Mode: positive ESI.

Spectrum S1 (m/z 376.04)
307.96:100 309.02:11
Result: Likely inorganic or metal-containing ion. A better scan would help confirm this. (p = 0.78). Elutes at 3258 s. Collision energy 35.

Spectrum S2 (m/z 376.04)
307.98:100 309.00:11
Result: Likely inorganic or metal-containing ion. A better scan would help confirm this. (p = 0.78). Elutes at 3259 s. Collision energy 35.

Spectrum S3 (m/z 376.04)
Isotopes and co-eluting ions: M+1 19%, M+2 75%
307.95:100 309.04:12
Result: Likely inorganic or metal-containing ion. A better scan would help confirm this. (p = 0.78). Elutes at 3261 s. Collision energy 35.

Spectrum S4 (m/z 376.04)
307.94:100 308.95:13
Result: Likely inorganic or metal-containing ion. A better scan would help confirm this. (p = 0.78). Elutes at 3262 s. Collision energy 35.

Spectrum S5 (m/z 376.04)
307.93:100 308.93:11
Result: Likely inorganic or metal-containing ion. (p = 0.80). Elutes at 3263 s. Collision energy 35.

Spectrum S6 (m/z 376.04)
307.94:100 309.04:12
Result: Likely inorganic or metal-containing ion. A better scan would help confirm this. (p = 0.78). Elutes at 3264 s. Collision energy 35.

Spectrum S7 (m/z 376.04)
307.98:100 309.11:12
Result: Likely inorganic or metal-containing ion. A better scan would help confirm this. (p = 0.78). Elutes at 3265 s. Collision energy 35.

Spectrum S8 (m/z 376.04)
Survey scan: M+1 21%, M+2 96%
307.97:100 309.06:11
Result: Likely inorganic or metal-containing ion. A better scan would help confirm this. (p = 0.78). Elutes at 3267 s. Collision energy 35.

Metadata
MS platform: LTQ-FT (Thermo Fisher Scientific)
This injection: blank or medium control
Title: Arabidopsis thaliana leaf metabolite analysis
